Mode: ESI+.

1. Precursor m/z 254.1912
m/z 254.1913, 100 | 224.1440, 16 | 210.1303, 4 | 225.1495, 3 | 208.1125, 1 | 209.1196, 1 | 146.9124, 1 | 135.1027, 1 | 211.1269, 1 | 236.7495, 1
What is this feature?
Tentative composition C18H24N+. A better scan would help confirm this. Confidence 0.71. Retention 2.5 min.
Peaks:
- 224.1440 = C16H18N+ loss of C2H6
- 254.1913 = C18H24N+ (precursor)

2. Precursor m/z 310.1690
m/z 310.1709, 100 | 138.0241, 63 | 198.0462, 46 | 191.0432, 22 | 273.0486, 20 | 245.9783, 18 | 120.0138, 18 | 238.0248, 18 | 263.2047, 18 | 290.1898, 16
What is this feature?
Unknown. Retention 2.5 min.

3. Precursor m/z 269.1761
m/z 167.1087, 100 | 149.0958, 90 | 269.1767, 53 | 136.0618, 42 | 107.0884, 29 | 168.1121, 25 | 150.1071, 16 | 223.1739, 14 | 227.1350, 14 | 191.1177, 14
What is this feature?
Tentative composition C15H25O4+. Some main peaks are unassigned, so the spectrum may be mixed. Retention 2.6 min.

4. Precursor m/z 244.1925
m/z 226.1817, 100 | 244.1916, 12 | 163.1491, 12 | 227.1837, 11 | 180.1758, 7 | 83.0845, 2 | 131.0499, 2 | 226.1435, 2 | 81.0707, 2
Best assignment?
Ion C13H26NO3+, likely [M+H]+ of C13H25NO3; structure open. A better scan would help confirm this. Confidence 0.92. Retention 2.6 min.
Peaks:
- 163.1491 = C12H19+ loss of CH7NO3
- 180.1758 = C12H22N+ loss of CH2O2 + H2O
- 226.1817 = C13H24NO2+ loss of H2O
- 244.1916 = C13H26NO3+ (precursor)

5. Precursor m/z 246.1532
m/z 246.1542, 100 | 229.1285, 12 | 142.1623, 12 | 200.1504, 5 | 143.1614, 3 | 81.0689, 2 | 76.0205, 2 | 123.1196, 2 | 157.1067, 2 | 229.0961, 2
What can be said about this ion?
Tentative composition C12H24NO2S+. A better scan would help confirm this. Retention 2.7 min.

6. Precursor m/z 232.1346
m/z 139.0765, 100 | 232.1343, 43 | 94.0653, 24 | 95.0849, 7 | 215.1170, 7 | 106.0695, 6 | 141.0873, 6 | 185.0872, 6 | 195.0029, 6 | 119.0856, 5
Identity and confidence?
Ion C14H18NO2+, likely [M+H]+ of C14H17NO2; structure open. A better scan would help confirm this. Confidence 0.79. Retention 2.7 min.
Peaks:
- 94.0653 = C6H8N+
- 95.0849 = C7H11+
- 119.0856 = C9H11+
- 139.0765 = C8H11O2+ loss of C6H7N
- 232.1343 = C14H18NO2+ (precursor)
Chance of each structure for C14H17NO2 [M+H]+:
- 0.07 3,6-dimethyl-N-phenyl-3,4-dihydro-2H-pyran-5-carboxamide, CC1=C(C(=O)Nc2ccccc2)CC(C)CO1
- 0.03 6-ethyl-N-phenyl-3,4-dihydro-2H-pyran-5-carboxamide, CCC1=C(C(=O)Nc2ccccc2)CCCO1
- 0.90 something else

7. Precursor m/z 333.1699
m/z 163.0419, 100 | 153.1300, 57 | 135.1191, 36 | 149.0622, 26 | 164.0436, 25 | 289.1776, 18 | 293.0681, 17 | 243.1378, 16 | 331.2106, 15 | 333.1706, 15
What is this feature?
Tentative composition C19H25O5+. Some main peaks are unassigned, so the spectrum may be mixed. Retention 2.7 min.

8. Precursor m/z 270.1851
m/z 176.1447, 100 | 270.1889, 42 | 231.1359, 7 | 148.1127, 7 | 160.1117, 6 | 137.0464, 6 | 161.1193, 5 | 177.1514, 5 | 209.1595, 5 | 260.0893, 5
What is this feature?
Ion C18H24NO+, likely [M+H]+ of C18H23NO; structure open. A better scan would help confirm this. Confidence 0.76. Retention 2.8 min.
Peaks:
- 148.1127 = C10H14N+
- 160.1117 = C11H14N+
- 176.1447 = C12H18N+ loss of C6H6O
- 270.1889 = C18H24NO+ (precursor)

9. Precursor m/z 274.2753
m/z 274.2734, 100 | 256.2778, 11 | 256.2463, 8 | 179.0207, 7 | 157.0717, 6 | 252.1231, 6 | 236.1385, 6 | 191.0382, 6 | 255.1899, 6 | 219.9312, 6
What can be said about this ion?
Tentative composition C16H36NO2+. A better scan would help confirm this. Retention 2.9 min.

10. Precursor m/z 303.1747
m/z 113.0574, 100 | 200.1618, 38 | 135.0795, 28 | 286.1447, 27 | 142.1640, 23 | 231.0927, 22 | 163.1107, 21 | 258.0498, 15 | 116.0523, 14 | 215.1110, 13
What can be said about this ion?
No confident match or formula. Retention 3.0 min.

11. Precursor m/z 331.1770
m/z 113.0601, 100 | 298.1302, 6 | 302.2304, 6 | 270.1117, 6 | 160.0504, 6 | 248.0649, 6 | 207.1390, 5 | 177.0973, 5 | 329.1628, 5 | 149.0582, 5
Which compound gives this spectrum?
Tentative composition C16H27O7+. Confidence 0.57. Retention 3.0 min.
Peaks:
- 113.0601 = C6H9O2+
- 207.1390 = C13H19O2+
Chance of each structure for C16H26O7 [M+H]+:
- 0.39 Tetraethylene glycol dimethacrylate, C=C(C)C(=O)OCCOCCOCCOCCOC(=O)C(=C)C
- 0.61 something else

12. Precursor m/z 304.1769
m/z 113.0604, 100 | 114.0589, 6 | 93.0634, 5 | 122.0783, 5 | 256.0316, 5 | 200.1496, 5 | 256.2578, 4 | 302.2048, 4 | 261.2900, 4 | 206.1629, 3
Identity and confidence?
Tentative composition C14H26NO6+. A better scan would help confirm this. Confidence 0.90. Retention 3.0 min.
Peaks:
- 113.0604 = C6H9O2+

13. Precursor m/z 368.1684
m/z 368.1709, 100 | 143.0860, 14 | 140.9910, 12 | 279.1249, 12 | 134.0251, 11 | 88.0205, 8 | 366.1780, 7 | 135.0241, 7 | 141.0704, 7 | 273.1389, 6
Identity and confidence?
Fragments with one fitting formula: 143.0860 C11H11+, 141.0704 C11H9+. Retention 3.0 min.

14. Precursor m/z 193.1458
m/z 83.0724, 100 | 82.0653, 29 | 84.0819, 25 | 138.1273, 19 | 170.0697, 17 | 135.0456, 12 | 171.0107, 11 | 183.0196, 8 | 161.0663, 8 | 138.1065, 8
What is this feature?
Fragments with one fitting formula: 138.1273 C9H16N+, 82.0653 C5H8N+. Retention 3.1 min.

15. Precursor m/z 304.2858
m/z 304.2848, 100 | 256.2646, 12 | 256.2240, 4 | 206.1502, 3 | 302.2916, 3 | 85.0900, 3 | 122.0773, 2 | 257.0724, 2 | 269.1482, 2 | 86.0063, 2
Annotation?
Tentative composition C17H38NO3+. Retention 3.1 min.

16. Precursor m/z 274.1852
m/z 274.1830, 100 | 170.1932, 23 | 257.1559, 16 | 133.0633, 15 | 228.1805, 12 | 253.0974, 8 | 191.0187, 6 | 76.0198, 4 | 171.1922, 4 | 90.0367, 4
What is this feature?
Tentative composition C14H28NO2S+. A better scan would help confirm this. Retention 3.1 min.

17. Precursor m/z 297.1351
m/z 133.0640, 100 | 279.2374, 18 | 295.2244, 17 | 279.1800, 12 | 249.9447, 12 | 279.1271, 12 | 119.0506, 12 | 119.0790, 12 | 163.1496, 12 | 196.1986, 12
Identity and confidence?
Candidate ion formulas, none certain: C16H17N4O2+ 0.09. Retention 3.2 min.

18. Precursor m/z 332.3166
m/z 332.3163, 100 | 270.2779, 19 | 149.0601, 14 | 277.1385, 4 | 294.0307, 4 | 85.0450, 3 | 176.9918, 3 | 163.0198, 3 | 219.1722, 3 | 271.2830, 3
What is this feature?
Tentative composition C19H42NO3+. A better scan would help confirm this. Retention 3.2 min.

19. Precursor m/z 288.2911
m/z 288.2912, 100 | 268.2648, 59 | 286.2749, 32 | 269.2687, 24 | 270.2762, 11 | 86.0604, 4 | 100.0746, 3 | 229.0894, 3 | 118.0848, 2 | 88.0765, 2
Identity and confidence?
Tentative composition C17H38NO2+. A better scan would help confirm this. Retention 3.2 min.

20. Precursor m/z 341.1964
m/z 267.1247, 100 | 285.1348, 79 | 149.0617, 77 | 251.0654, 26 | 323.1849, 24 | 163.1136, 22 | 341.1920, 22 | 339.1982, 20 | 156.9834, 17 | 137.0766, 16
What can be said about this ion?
Ion formula C18H29O6+; adduct and structure open. A better scan would help confirm this. Some main peaks are unassigned, so the spectrum may be mixed. Retention 3.2 min.

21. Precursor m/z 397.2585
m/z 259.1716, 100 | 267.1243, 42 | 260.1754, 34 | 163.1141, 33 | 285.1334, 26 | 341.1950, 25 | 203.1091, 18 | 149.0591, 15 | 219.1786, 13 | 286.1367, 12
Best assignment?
Tentative composition C22H37O6+. A better scan would help confirm this. Retention 3.2 min.

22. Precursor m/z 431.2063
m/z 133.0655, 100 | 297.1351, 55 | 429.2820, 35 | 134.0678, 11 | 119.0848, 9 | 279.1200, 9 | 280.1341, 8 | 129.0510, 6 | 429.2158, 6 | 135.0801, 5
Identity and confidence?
Tentative composition C24H31O7+. A better scan would help confirm this. Confidence 0.81. Retention 3.3 min.
Peaks:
- 119.0848 = C9H11+
- 133.0655 = C9H9O+
- 135.0801 = C9H11O+
- 297.1351 = C15H21O6+

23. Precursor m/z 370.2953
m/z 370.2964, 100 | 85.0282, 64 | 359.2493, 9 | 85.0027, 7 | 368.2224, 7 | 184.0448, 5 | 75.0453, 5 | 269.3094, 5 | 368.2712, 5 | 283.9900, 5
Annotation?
Tentative composition C21H40NO4+. Confidence 0.55. Retention 3.3 min.
Peaks:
- 85.0282 = C4H5O2+
- 370.2964 = C21H40NO4+ (precursor)

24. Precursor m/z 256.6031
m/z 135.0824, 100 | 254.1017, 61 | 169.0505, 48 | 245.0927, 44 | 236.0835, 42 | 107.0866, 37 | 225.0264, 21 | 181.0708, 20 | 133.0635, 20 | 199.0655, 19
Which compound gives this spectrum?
Unassigned. Retention 3.4 min.

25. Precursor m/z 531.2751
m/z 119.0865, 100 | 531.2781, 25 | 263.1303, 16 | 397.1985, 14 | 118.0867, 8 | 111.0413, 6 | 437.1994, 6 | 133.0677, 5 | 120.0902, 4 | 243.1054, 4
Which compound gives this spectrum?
Fragments with one fitting formula: 119.0865 C9H11+, 118.0867 C5H12NO2+. Candidate ion formulas, none certain: C25H43N2O8S+ 0.18. Retention 3.4 min.

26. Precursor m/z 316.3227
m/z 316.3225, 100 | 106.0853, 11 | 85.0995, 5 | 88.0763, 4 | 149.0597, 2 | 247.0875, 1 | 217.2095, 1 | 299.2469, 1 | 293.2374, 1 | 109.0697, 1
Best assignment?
Ion formula C19H42NO2+; adduct and structure open. A better scan would help confirm this. Retention 3.4 min.

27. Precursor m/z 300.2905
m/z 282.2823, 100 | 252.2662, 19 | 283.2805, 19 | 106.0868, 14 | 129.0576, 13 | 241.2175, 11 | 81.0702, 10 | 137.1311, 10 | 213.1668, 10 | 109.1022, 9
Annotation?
Ion formula C18H38NO2+; adduct and structure open. Retention 3.6 min.

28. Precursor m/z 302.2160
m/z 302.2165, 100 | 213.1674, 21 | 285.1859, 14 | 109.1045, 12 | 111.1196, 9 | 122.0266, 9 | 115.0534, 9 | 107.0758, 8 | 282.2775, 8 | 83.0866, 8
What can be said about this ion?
Tentative composition C16H32NO2S+. Retention 3.6 min.

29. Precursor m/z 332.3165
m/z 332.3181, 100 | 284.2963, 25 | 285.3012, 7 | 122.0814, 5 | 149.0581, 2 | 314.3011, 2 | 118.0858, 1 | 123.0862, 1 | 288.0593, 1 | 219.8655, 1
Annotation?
Tentative composition C19H42NO3+. A better scan would help confirm this. Confidence 0.79. Retention 3.7 min.
Peaks:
- 118.0858 = C5H12NO2+
- 122.0814 = C4H12NO3+
- 284.2963 = C18H38NO+ loss of CH4O2
- 332.3181 = C19H42NO3+ (precursor)

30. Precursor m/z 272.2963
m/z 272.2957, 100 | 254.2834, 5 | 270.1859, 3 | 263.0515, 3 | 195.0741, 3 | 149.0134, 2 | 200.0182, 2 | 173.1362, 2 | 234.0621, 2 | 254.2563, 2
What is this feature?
Tentative composition C17H38NO+. Retention 3.7 min.

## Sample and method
Source: Mus musculus
Instrument: Bruker impact HD (Q-TOF)
Preparation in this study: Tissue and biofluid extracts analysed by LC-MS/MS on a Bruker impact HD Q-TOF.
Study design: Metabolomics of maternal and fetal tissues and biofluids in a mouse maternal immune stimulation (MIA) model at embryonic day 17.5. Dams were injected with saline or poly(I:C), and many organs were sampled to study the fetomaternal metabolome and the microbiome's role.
Run details: treatment: saline (vehicle control); time: embryonic day 17.5; material: maternal brain
Title: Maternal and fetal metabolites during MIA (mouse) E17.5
Tags: Microbiome, pregnancy, fetomaternal
